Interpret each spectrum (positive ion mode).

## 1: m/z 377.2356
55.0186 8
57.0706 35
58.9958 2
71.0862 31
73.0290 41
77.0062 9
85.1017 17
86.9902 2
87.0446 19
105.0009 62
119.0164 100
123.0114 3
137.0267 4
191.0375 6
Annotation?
C19H37O5S+; most likely C19H36O5S as [M+H]+. No structure assigned. Likely class: Carboxylic acids and derivatives. tR 627 s.
Peaks: 191.0375 C7H11O4S+ | 119.0164 C4H7O2S+ | 105.0009 C3H5O2S+ | 87.0446 C4H7O2+ | 85.1017 C6H13+ | 77.0062 C2H5OS+ | 73.0290 C3H5O2+ | 71.0862 C5H11+ | 57.0706 C4H9+ | 55.0186 C3H3O+

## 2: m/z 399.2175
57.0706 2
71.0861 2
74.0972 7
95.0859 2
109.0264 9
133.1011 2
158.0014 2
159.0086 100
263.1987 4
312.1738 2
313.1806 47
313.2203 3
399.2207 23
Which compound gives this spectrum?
Tentative composition C19H36NaO5S+. tR 627 s.
Peaks: 399.2207 C19H36NaO5S+ (precursor) | 313.1806 C15H30NaO3S+ loss of C4H6O2 | 263.1987 C15H28NaO2+ | 109.0264 C4H6NaO2+

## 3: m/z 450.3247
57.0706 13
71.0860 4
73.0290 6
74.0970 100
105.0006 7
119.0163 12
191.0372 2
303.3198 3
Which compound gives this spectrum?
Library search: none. Formula candidates: C23H48NO5S+, score 0.73. If C23H48NO5S+: fragment formulas: 119.0163 C4H7O2S+, 105.0006 C3H5O2S+, 74.0970 C4H12N+, 73.0290 C3H5O2+, 57.0706 C4H9+. tR 628 s.

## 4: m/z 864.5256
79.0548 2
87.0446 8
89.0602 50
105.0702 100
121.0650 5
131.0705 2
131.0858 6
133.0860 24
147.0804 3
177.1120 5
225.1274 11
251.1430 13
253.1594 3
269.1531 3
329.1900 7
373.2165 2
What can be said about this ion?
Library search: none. No confident formula. Fragments with one fitting formula: 133.0860 C6H13O3+, 131.0858 C10H11+, 105.0702 C8H9+, 89.0602 C4H9O2+, 87.0446 C4H7O2+. Possible markers: 133.0860 (polyethylene glycol unit), 89.0602 (polyethylene glycol unit). tR 628 s.

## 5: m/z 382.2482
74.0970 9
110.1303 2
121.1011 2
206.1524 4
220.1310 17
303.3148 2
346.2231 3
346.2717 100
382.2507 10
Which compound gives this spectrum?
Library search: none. No confident formula. Losses from the precursor: HCl to 346.2717. Fragments with one fitting formula: 74.0970 C4H12N+. tR 628 s.

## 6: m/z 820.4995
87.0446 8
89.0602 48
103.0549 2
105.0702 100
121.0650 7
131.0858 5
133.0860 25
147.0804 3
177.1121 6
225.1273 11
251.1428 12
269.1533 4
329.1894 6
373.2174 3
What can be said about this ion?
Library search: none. No confident formula. Fragments with one fitting formula: 133.0860 C6H13O3+, 131.0858 C10H11+, 121.0650 C8H9O+, 105.0702 C8H9+, 89.0602 C4H9O2+, 87.0446 C4H7O2+. Possible markers: 133.0860 (polyethylene glycol unit), 89.0602 (polyethylene glycol unit). tR 629 s.

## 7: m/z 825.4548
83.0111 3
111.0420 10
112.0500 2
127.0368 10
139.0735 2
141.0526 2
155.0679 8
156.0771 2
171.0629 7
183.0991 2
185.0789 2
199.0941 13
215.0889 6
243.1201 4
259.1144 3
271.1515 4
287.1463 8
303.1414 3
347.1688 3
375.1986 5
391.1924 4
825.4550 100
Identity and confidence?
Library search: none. No confident formula. Fragments with one fitting formula: 156.0771 C6H10N3O2+. tR 629 s.

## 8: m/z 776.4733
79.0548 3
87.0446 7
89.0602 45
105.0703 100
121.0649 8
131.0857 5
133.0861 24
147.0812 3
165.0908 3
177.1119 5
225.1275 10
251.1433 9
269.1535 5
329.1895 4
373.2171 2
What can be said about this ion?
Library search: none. No confident formula. Fragments with one fitting formula: 133.0861 C6H13O3+, 131.0857 C10H11+, 121.0649 C8H9O+, 105.0703 C8H9+, 89.0602 C4H9O2+, 87.0446 C4H7O2+. Possible markers: 133.0861 (polyethylene glycol unit), 89.0602 (polyethylene glycol unit). tR 630 s.

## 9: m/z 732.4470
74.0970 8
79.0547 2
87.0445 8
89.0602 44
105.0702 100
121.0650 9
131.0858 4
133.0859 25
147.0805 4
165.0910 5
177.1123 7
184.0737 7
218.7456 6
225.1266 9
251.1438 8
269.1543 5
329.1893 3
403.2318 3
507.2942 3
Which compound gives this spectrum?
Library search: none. No confident formula. Fragments with one fitting formula: 133.0859 C6H13O3+, 121.0650 C8H9O+, 105.0702 C8H9+, 89.0602 C4H9O2+, 87.0445 C4H7O2+, 74.0970 C4H12N+. Possible markers: 133.0859 (polyethylene glycol unit), 89.0602 (polyethylene glycol unit). tR 631 s.

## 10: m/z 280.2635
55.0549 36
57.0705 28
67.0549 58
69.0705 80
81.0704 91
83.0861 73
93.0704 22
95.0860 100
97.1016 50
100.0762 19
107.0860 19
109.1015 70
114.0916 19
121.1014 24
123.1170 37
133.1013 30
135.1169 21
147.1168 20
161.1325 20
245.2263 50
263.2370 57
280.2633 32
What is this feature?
Tentatively the lipid FA 18:2 amide (C18H33NO, [M+H]+). tR 633 s.
Peaks: 280.2633 C18H34NO+ (precursor) | 263.2370 C18H31O+ loss of NH3 | 245.2263 C18H29+ loss of H2O + NH3 | 147.1168 C11H15+ | 135.1169 C10H15+ | 133.1013 C10H13+ | 123.1170 C9H15+ | 121.1014 C9H13+ | 114.0916 C6H12NO+ | 109.1015 C8H13+ | 107.0860 C8H11+ | 100.0762 C5H10NO+ | 97.1016 C7H13+ | 95.0860 C7H11+ | 93.0704 C7H9+ | 83.0861 C6H11+ | 81.0704 C6H9+ | 69.0705 C5H9+ | 67.0549 C5H7+ | 57.0705 C4H9+ | 55.0549 C4H7+

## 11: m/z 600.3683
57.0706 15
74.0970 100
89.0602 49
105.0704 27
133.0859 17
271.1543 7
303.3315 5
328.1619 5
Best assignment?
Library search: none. No confident formula. Fragments with one fitting formula: 133.0859 C6H13O3+, 105.0704 C8H9+, 89.0602 C4H9O2+, 74.0970 C4H12N+. Possible markers: 133.0859 (polyethylene glycol unit), 89.0602 (polyethylene glycol unit). tR 634 s.

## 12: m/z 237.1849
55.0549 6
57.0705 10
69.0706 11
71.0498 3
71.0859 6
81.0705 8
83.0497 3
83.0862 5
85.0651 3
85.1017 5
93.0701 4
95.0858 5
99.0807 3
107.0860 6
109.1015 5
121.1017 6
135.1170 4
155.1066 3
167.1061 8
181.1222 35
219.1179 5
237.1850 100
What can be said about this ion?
C15H25O2+; most likely C15H24O2 as [M+H]+. No structure assigned. tR 634 s.
Peaks: 237.1850 C15H25O2+ (precursor) | 181.1222 C11H17O2+ loss of C4H8 | 167.1061 C10H15O2+ loss of C5H10 | 155.1066 C9H15O2+ loss of C6H10 | 135.1170 C10H15+ | 121.1017 C9H13+ | 109.1015 C8H13+ | 107.0860 C8H11+ | 99.0807 C6H11O+ | 95.0858 C7H11+ | 93.0701 C7H9+ | 85.1017 C6H13+ | 85.0651 C5H9O+ | 83.0862 C6H11+ | 83.0497 C5H7O+ | 81.0705 C6H9+ | 71.0859 C5H11+ | 71.0498 C4H7O+ | 69.0706 C5H9+ | 57.0705 C4H9+ | 55.0549 C4H7+

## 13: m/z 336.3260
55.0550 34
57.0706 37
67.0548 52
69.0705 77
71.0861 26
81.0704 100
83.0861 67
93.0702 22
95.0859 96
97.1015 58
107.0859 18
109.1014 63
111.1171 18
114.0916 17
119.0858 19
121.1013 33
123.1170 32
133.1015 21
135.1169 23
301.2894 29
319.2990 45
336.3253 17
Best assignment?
Tentatively the lipid FA 22:2 amide (C22H41NO, [M+H]+). tR 634 s.
Peaks: 336.3253 C22H42NO+ (precursor) | 301.2894 C22H37+ loss of H2O + NH3 | 135.1169 C10H15+ | 133.1015 C10H13+ | 123.1170 C9H15+ | 121.1013 C9H13+ | 119.0858 C9H11+ | 114.0916 C6H12NO+ | 111.1171 C8H15+ | 109.1014 C8H13+ | 107.0859 C8H11+ | 97.1015 C7H13+ | 95.0859 C7H11+ | 93.0702 C7H9+ | 83.0861 C6H11+ | 81.0704 C6H9+ | 71.0861 C5H11+ | 69.0705 C5H9+ | 67.0548 C5H7+ | 57.0706 C4H9+ | 55.0550 C4H7+

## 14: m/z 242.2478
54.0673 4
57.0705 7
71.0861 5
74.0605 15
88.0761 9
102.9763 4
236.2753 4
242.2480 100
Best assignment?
C15H32NO+; most likely C15H31NO as [M+H]+. No structure assigned. tR 635 s.
Peaks: 242.2480 C15H32NO+ (precursor) | 88.0761 C4H10NO+ | 74.0605 C3H8NO+ | 71.0861 C5H11+ | 57.0705 C4H9+
Ranked candidates for C15H31NO [M+H]+: Pentadecanamide, CCCCCCCCCCCCCCC(N)=O (0.09) | N-tridecylacetamide, CCCCCCCCCCCCCNC(C)=O (0.03) | none of these (0.88)

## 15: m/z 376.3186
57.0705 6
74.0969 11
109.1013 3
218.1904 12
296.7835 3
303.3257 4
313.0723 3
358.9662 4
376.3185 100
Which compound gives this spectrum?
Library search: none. No confident formula. Fragments with one fitting formula: 109.1013 C8H13+, 74.0969 C4H12N+. tR 635 s.

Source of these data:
Source given for the study: environmental samples
Instrument: Q Exactive HF
Preparation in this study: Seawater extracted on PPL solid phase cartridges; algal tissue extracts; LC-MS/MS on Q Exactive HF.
Sample: material: seawater dissolved organic matter; setting: kelp forest site 2; water position: Benthos; extract: PPL solid phase extraction
Data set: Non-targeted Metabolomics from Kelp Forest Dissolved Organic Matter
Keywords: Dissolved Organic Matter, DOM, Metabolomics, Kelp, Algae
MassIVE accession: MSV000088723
